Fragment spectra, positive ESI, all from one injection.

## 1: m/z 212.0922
72.0811 35 C4H10N+
100.0757 59 C5H10NO+
126.0552 38 C6H8NO2+ (C4H6O2 lost)
138.0917 63 C8H12NO+ (C2H2O3 lost)
152.0345 44 C7H6NO3+ (C3H8O lost)
166.0865 67 C9H12NO2+ (CH2O2 lost)
167.0341 29 C8H7O4+ (C2H7N lost)
171.0330 38
184.0972 43 C9H14NO3+ (CO lost)
185.1038 42
189.0438 79
194.0817 100 C10H12NO3+ (H2O lost)
196.0974 79
212.0920 79 precursor
Likely formula C10H13NO4 ([M+H]+, ion C10H14NO4+). tR 0.9 min.

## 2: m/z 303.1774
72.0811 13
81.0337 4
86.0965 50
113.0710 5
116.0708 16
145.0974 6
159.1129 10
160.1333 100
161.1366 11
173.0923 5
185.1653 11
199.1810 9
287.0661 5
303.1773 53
Formula candidates: C11H23N6O4+ 0.81. If C11H23N6O4+: peaks explained: 173.0923 C7H13N2O3+, 160.1333 C8H18NO2+, 159.1129 C7H15N2O2+, 145.0974 C6H13N2O2+, 116.0708 C5H10NO2+, 113.0710 C5H9N2O+, 86.0965 C5H12N+, 81.0337 C5H5O+, 72.0811 C4H10N+. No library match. tR 1.0 min.

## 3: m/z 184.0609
84.9598 22
112.0758 17 C6H10NO+ (C2O3 lost)
113.9639 36
131.9746 11
138.0553 100 C7H8NO2+ (CH2O2 lost)
138.0916 7
139.0587 8
139.0758 5
141.9588 5
155.0817 5
156.1021 18
166.0500 38 C8H8NO3+ (H2O lost)
167.0704 11
184.0608 21 precursor
Best ion formula, uncertain: C8H10NO4+. tR 0.9 min.

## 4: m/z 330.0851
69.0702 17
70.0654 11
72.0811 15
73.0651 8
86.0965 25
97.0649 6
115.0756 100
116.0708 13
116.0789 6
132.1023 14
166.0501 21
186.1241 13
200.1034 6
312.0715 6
Fragments with one fitting formula: 132.1023 C6H14NO2+, 116.0708 C5H10NO2+, 115.0756 C6H11O2+, 97.0649 C6H9O+, 86.0965 C5H12N+, 73.0651 C4H9O+, 72.0811 C4H10N+, 70.0654 C4H8N+, 69.0702 C5H9+. Possible markers: 86.0965 (leucine or isoleucine immonium). No formula scored well. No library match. tR 0.9 min.

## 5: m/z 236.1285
55.0547 8 C4H7+
101.0598 14 C5H9O2+
120.0810 69 C8H10N+
137.1077 10
144.1022 5 C7H14NO2+ (C6H4O lost)
149.0837 8 C9H11NO+•
164.0707 6 C9H10NO2+ (C4H8O lost)
172.0969 7 C8H14NO3+ (C5H4 lost)
190.1230 6 C12H16NO+ (CH2O2 lost)
192.1022 7 C11H14NO2+ (C2H4O lost)
217.0972 7
220.0970 10 C12H14NO3+ (CH4 lost)
220.1444 15
236.1282 100 precursor
Likely formula C13H17NO3 ([M+H]+, ion C13H18NO3+). tR 0.6 min.

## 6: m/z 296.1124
55.0547 16 C4H7+
84.0809 17 C5H10N+
101.0598 21 C5H9O2+
136.0398 18 C7H6NO2+
154.0500 41 C7H8NO3+
179.0818 25
197.0384 56
197.0925 20
251.1028 26
260.0918 60 C14H14NO4+ (2 H2O lost)
278.1022 100 C14H16NO5+ (H2O lost)
279.1073 16
279.1463 14
296.1125 86 precursor
Best ion formula, uncertain: C14H18NO6+. tR 0.6 min.

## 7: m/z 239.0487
58.0656 11
101.0598 10
135.0556 66 C7H7N2O+
141.1026 12
152.0167 16 C7H6NOS+ (C3H5NO2 lost)
152.0569 14
180.0658 18 C9H10NO3+ (CHNS lost)
193.0435 28 C9H9N2OS+ (CH2O2 lost)
194.1181 15
195.0591 10 C9H11N2OS+ (CO2 lost)
220.0971 19
222.0764 9
222.1126 18
239.0486 100 precursor
Likely formula C10H10N2O3S ([M+H]+, ion C10H11N2O3S+). tR 0.6 min.

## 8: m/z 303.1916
70.0654 3
72.0811 8 C4H10N+
74.0603 3
84.0809 3
86.0966 21 C5H12N+
127.0505 4
132.1023 3
160.1333 100 C8H18NO2+
161.1366 10
185.1653 8 C10H21N2O+
213.1601 3
277.1548 3
282.0285 3
303.1919 20 precursor
Likely formula C14H26N2O5 ([M+H]+, ion C14H27N2O5+). Class: Carboxylic acids and derivatives. tR 0.7 min.

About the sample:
Sample origin: Homo sapiens
MS platform: Q Exactive
Preparation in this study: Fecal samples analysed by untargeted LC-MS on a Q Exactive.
Material: feces
Clinical group: inflammatory bowel disease
Dataset: IBD Stool Samples Metabolomics
